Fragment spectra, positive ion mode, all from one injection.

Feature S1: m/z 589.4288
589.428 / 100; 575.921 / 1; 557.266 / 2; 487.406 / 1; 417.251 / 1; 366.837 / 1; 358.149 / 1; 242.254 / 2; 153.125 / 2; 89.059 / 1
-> Ion formula probably C30H62NaO9+. Another ion of the same compound would help confirm this. Observed at 21.7 min.

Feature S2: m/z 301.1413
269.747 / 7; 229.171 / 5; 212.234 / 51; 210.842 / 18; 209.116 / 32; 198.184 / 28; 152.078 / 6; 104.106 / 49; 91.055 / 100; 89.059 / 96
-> Ion formula probably C16H22NaO4+. Estimated probability 0.73. Observed at 21.7 min.
Annotated peaks: m/z 209.116 C12H17O3+ loss of C4H5NaO | m/z 91.055 C7H7+

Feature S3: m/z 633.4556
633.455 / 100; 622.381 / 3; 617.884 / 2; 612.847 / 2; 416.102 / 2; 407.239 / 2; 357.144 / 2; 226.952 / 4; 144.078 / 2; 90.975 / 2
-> Ion formula probably C32H66NaO10+. Another ion of the same compound would help confirm this. Observed at 21.7 min.

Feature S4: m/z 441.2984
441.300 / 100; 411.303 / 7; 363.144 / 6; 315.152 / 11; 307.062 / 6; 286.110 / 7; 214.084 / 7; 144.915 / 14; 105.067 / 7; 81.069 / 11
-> Ion formula probably C26H42NaO4+. Another ion of the same compound would help confirm this. Observed at 21.7 min.

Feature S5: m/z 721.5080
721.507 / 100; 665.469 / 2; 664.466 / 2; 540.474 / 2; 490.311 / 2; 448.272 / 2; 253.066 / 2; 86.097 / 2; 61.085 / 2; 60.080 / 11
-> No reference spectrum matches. No confident formula. Fragments with one fitting formula: 86.097 C5H12N+, 60.080 C3H10N+. Observed at 21.7 min.

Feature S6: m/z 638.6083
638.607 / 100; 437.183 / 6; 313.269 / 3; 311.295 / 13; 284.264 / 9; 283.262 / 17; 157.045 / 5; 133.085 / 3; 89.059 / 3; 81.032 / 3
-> Ion formula probably C40H80NO4+. Observed at 21.7 min.

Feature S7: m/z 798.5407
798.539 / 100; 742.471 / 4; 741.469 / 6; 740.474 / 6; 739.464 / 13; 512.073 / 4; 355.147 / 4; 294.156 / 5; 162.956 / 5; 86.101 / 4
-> Ion formula probably C45H78NNaO7P+. Observed at 21.8 min.

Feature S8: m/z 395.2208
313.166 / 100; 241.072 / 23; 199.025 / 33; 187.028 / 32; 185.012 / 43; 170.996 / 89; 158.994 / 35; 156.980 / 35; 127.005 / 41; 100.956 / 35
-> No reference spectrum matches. No confident formula. Observed at 21.8 min.

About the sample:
Organism: Homo sapiens
Acquired on: 6540 Q-TOF LC/MS
Run details: time: 16 h; treatment: IL-12/IL-18 plus anti-CD3/CD28; material: MAIT cells (CD161+ TCR Va7.2+), intracellular extract
Dataset: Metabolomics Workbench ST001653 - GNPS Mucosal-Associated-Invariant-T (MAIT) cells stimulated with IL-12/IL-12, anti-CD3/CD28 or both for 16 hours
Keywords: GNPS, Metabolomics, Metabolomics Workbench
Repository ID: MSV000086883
